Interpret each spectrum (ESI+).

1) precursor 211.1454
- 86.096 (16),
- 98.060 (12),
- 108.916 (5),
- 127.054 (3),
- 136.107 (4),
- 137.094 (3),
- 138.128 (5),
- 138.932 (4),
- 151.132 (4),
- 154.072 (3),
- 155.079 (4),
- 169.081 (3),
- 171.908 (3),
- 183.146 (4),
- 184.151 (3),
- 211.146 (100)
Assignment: Fragments with one fitting formula: 138.128 C9H16N+, 86.096 C5H12N+. Possible markers: 86.096 (leucine or isoleucine immonium). Candidate ion formulas, none certain: C11H19N2O2+ (score 0.15, explains 47%). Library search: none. Retention time: 286 s.

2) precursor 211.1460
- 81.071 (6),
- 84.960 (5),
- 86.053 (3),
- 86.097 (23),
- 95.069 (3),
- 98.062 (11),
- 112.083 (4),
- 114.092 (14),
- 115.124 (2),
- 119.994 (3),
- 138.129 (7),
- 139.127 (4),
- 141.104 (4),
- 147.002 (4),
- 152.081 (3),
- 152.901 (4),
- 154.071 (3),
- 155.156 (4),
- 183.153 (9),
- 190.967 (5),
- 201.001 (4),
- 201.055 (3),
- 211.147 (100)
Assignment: Fragments with one fitting formula: 138.129 C9H16N+, 115.124 C6H15N2+, 86.097 C5H12N+, 81.071 C6H9+. Possible markers: 86.097 (leucine or isoleucine immonium). Formula: undetermined. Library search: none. Retention time: 288 s.

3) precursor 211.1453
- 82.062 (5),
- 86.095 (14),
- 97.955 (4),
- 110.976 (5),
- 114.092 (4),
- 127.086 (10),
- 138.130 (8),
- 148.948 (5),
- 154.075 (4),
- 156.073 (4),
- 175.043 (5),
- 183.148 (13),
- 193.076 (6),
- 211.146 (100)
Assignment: Likely formula C11H18N2O2 ([M+H]+, ion C11H19N2O2+). Retention time: 295 s.

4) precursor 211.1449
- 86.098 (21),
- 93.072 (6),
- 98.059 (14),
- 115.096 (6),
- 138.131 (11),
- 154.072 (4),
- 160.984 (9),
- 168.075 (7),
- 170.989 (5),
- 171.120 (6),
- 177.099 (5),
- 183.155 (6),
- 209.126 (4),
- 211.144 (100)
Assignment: Best ion formula, uncertain: C11H19N2O2+. Retention time: 297 s.

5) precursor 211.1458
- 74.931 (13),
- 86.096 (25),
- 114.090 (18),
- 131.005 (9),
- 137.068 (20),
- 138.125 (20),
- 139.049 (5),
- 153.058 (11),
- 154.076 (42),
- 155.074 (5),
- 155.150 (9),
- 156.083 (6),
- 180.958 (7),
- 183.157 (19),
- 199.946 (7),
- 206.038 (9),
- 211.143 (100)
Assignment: The ion is C11H19N2O2+. A better scan would help confirm this. Retention time: 299 s.

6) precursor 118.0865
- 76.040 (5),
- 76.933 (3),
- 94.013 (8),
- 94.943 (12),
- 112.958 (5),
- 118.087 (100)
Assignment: Best ion formula, uncertain: C5H12NO2+. Retention time: 344 s.

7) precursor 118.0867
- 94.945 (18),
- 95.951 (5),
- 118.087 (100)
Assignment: The ion is C5H12NO2+. A better scan would help confirm this. Retention time: 345 s.

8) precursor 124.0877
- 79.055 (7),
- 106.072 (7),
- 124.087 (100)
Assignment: The ion is C6H10N3+. A better scan would help confirm this. Retention time: 347 s.

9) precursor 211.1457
- 86.097 (18) C5H12N+,
- 98.059 (14) C5H8NO+,
- 123.097 (9),
- 130.934 (7),
- 143.118 (12) C7H15N2O+ loss of C4H4O,
- 143.993 (11),
- 154.075 (18),
- 172.083 (13),
- 183.149 (6) C10H19N2O+ loss of CO,
- 185.023 (4),
- 211.143 (100) C11H19N2O2+ precursor
Assignment: Best ion formula, uncertain: C11H19N2O2+. A better scan would help confirm this. Estimated probability 0.87. Retention time: 350 s.
Structure candidates for C11H18N2O2 [M+H]+, most likely first: Cyclo(proline-leucine), CC(C)CC1NC(=O)C2CCCN2C1=O: 16%; CCCCC1NC(=O)C2CCCN2C1=O: 8%; other: 76%

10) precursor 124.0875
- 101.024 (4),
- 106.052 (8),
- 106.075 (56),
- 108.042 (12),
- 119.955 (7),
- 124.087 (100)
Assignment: Best ion formula, uncertain: C6H10N3+. A better scan would help confirm this. Retention time: 362 s.

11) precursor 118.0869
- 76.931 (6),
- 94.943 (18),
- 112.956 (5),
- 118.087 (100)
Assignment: Best ion formula, uncertain: C5H12NO2+. A better scan would help confirm this. Retention time: 374 s.

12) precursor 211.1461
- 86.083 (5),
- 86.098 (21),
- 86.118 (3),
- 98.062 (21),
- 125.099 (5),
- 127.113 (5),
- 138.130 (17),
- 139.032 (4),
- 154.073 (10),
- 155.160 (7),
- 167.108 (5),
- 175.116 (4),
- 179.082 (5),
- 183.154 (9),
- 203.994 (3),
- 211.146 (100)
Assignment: Best ion formula, uncertain: C11H19N2O2+. Retention time: 382 s.

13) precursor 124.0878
- 83.060 (13) C4H7N2+ loss of C2H3N,
- 106.077 (5),
- 124.087 (100) C6H10N3+ precursor
Assignment: The ion is C6H10N3+. A better scan would help confirm this. Estimated probability 0.95. Retention time: 396 s.

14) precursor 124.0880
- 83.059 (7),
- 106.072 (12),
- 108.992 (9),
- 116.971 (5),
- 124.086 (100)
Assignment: The ion is C6H10N3+. A better scan would help confirm this. Retention time: 397 s.

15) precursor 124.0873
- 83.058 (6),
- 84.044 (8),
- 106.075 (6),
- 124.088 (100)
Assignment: The ion is C6H10N3+. A better scan would help confirm this. Retention time: 397 s.

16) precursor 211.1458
- 86.096 (15) C5H12N+,
- 87.973 (4),
- 98.060 (6) C5H8NO+,
- 114.091 (11) C6H12NO+ loss of C5H7NO,
- 155.083 (8) C7H11N2O2+ loss of C4H8,
- 171.112 (5) C8H15N2O2+ loss of C3H4,
- 184.157 (7),
- 185.171 (9),
- 197.087 (6),
- 211.146 (100) C11H19N2O2+ precursor
Assignment: Likely formula C11H18N2O2 ([M+H]+, ion C11H19N2O2+). A better scan would help confirm this. Estimated probability 0.73. Retention time: 415 s.
Structure candidates for C11H18N2O2 [M+H]+, most likely first: Cyclo(proline-leucine), CC(C)CC1NC(=O)C2CCCN2C1=O: 13%; CCCCC1NC(=O)C2CCCN2C1=O: 6%; other: 81%

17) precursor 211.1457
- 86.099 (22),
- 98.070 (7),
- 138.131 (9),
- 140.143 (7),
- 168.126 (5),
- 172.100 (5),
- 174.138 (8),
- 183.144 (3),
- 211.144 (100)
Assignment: The ion is C11H19N2O2+. A better scan would help confirm this. Retention time: 416 s.

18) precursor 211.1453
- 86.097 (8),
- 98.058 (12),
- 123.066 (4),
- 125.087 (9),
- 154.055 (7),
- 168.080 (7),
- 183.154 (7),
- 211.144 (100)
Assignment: Best ion formula, uncertain: C11H19N2O2+. A better scan would help confirm this. Retention time: 448 s.

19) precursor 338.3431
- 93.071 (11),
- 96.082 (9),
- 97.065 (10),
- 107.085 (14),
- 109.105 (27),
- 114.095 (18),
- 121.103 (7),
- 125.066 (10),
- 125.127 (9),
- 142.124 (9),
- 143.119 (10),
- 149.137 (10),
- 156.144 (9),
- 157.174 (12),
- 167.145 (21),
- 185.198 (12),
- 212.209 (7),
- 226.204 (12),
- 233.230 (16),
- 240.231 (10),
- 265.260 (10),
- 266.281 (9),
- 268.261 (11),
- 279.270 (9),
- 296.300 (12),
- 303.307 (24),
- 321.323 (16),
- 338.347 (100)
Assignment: Precursor loses H2O + NH3 to 303.307, C3H9N to 279.270. Fragments with one fitting formula: 96.082 C6H10N+, 93.071 C7H9+. Formula: undetermined. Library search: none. Retention time: 471 s.

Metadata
Species named by the depositors: Escherichia coli
Acquired on: maXis 4G
Preparation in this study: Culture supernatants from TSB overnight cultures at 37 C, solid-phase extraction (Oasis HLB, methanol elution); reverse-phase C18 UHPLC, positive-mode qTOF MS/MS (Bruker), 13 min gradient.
Sample: extract: solid-phase extraction, methanol eluate; medium: tryptic soy broth; material: culture supernatant
Title: AMG Bloom Attack
Keywords: bacteria, cultures, bloom
